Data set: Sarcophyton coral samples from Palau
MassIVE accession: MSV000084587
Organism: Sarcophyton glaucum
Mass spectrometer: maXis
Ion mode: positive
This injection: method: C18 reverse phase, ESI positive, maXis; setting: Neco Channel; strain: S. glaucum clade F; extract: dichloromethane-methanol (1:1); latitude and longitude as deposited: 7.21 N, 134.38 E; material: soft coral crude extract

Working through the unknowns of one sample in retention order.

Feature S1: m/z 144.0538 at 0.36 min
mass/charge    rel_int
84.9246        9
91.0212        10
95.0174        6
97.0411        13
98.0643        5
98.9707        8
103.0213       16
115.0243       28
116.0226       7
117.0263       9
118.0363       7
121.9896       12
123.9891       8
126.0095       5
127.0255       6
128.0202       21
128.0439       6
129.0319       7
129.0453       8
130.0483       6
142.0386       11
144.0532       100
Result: Losses from the precursor: C2H4 to 116.0226.

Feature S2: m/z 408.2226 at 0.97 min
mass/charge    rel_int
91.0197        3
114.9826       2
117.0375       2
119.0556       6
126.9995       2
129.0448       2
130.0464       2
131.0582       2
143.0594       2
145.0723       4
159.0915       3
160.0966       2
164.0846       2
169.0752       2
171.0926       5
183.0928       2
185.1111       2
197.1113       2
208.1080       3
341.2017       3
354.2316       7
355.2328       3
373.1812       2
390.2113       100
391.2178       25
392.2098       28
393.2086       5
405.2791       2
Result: Losses from the precursor: H2O to 390.2113.

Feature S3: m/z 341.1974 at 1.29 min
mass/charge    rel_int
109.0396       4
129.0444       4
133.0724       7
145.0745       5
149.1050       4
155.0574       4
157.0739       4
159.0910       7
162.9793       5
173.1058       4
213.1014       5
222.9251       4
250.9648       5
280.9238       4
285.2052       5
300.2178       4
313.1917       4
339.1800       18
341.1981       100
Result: Small ions: 129.0444 C8H5N2+, 109.0396 C5H5N2O+.

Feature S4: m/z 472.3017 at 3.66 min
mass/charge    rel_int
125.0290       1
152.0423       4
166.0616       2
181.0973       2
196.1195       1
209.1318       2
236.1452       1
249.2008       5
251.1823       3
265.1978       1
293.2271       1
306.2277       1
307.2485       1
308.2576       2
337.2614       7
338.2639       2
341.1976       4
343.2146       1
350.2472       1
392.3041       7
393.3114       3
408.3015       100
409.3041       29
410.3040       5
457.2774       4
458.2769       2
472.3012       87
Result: Ranked ion formulas (unconfirmed): C25H47NO3PS+ 0.11.

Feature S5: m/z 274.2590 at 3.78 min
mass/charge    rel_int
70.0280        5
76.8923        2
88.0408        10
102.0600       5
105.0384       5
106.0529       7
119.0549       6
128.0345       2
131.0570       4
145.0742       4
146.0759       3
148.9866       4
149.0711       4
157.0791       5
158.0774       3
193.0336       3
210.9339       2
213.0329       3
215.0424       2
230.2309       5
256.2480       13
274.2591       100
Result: Losses from the precursor: H2O to 256.2480.

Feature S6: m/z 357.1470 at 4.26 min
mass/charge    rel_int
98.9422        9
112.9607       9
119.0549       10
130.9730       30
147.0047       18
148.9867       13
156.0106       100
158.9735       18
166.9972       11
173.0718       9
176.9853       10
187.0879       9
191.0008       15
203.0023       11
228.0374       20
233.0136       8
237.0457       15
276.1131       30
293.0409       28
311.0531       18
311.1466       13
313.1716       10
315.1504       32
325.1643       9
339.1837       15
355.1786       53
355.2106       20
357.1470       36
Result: Probably not a sample metabolite as such: iron adduct ion, FeC15H29N2O4+.

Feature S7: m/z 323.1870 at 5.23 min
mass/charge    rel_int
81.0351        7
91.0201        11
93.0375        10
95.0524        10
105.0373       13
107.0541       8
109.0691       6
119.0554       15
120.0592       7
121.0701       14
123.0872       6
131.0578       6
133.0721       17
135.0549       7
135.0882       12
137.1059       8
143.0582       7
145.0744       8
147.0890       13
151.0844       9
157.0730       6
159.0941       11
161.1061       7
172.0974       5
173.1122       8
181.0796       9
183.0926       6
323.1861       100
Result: Not annotated.

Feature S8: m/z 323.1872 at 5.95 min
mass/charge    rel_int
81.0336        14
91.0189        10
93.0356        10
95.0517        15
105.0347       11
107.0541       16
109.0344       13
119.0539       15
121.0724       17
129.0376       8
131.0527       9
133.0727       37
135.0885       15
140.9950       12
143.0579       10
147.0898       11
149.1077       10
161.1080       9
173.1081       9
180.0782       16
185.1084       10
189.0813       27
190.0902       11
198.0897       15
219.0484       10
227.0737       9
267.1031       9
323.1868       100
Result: Small ions: 149.1077 C9H13N2+, 81.0336 C5H5O+.

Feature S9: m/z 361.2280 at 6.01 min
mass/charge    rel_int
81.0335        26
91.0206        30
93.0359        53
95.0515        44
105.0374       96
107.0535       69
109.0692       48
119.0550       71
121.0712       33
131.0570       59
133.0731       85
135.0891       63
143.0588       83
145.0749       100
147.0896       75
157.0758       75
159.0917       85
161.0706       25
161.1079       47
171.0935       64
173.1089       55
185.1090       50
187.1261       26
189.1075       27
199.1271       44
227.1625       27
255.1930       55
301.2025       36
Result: Small ions: 161.1079 C10H13N2+, 159.0917 C10H11N2+, 157.0758 C10H9N2+, 81.0335 C5H5O+. Commonly read as 159.0917 (tryptophan immonium), though other structures fit.

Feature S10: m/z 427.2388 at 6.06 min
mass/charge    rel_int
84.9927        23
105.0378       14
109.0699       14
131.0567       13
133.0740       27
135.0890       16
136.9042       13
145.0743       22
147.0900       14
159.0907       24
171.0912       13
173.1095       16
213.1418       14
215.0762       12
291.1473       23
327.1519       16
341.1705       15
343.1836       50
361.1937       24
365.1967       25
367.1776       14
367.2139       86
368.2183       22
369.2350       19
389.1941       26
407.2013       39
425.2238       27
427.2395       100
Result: Small ions: 171.0912 C11H11N2+.

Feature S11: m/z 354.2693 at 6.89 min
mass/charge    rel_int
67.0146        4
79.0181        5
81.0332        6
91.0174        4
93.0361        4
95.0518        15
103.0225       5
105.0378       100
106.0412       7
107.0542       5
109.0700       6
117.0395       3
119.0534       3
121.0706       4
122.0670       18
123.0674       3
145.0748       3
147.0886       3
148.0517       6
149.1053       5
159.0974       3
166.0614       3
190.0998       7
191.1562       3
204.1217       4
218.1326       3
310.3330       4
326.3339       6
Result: Small ions: 81.0332 C5H5O+, 79.0181 C5H3O+.

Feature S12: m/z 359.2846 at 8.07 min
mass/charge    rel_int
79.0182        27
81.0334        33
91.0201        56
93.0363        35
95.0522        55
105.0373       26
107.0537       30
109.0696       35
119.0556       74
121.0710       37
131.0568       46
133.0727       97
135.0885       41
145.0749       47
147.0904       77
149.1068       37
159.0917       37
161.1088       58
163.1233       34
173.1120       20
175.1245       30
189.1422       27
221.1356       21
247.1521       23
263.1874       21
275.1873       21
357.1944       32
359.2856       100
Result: Small ions: 159.0917 C10H11N2+, 149.1068 C9H13N2+, 81.0334 C5H5O+, 79.0182 C5H3O+. Commonly read as 159.0917 (tryptophan immonium), though other structures fit.

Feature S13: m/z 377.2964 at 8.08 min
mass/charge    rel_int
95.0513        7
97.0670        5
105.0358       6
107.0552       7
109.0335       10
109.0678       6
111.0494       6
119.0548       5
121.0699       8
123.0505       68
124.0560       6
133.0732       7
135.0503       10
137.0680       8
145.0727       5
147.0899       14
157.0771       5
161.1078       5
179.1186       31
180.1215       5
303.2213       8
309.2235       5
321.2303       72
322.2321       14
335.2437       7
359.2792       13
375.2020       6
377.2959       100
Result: Small ions: 161.1078 C10H13N2+.

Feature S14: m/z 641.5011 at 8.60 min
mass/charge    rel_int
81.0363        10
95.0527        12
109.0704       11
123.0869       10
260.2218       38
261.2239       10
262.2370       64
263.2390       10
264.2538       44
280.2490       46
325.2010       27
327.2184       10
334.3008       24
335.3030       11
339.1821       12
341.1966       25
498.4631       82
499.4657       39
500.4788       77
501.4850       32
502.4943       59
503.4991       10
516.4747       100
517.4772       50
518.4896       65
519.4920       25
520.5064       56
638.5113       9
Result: Unassigned.

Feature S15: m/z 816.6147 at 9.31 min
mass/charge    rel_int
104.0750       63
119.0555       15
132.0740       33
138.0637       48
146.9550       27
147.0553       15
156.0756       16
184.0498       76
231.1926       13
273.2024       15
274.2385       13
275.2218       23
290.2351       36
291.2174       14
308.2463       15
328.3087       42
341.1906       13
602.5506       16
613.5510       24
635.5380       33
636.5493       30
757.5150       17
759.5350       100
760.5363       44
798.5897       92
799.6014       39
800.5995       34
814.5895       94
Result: Losses from the precursor: C6H12O6 to 636.5493.

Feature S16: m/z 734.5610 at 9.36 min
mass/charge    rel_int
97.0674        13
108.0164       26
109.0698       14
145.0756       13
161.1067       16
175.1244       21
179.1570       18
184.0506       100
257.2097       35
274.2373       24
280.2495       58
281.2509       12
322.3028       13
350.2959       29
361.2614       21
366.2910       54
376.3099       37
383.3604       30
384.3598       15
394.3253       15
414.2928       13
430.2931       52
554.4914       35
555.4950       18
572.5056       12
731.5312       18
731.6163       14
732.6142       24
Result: Losses from the precursor: C6H10O5 to 572.5056. Small ions: 145.0756 C9H9N2+.

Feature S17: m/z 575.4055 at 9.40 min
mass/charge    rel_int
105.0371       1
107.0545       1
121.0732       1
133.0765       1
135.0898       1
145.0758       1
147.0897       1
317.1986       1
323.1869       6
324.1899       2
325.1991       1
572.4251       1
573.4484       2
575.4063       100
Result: Small ions: 145.0758 C9H9N2+, 133.0765 C8H9N2+.

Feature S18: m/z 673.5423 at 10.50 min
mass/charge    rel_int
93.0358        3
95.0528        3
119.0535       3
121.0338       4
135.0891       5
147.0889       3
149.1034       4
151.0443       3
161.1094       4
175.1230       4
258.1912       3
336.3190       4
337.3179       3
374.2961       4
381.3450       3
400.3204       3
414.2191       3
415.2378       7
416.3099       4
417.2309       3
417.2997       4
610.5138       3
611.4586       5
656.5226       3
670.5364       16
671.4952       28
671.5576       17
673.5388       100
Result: Ion formula probably C42H73O6+. This scan alone may not settle the call.

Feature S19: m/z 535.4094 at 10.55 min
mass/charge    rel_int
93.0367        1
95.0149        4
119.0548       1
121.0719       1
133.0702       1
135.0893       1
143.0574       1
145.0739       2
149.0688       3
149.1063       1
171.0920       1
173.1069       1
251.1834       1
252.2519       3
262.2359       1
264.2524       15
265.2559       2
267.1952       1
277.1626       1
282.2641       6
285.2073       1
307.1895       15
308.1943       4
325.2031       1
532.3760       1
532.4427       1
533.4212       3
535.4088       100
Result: Small ions: 173.1069 C11H13N2+, 171.0920 C11H11N2+.

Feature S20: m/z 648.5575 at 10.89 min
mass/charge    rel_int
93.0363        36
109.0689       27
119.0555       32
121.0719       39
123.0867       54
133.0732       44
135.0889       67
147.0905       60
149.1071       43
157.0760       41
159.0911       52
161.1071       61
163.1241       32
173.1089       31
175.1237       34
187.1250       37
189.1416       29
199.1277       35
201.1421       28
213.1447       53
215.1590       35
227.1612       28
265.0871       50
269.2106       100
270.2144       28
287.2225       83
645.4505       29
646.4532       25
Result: Small ions: 161.1071 C10H13N2+, 159.0911 C10H11N2+, 157.0760 C10H9N2+, 149.1071 C9H13N2+. Commonly read as 159.0911 (tryptophan immonium), though other structures fit.

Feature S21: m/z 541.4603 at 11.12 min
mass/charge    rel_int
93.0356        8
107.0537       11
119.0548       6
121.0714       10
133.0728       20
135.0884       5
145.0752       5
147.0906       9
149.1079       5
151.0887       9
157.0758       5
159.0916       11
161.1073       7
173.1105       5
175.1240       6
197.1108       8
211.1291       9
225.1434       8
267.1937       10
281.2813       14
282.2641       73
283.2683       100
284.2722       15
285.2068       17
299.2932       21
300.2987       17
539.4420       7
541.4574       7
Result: Small ions: 161.1073 C10H13N2+, 159.0916 C10H11N2+, 157.0758 C10H9N2+, 149.1079 C9H13N2+.
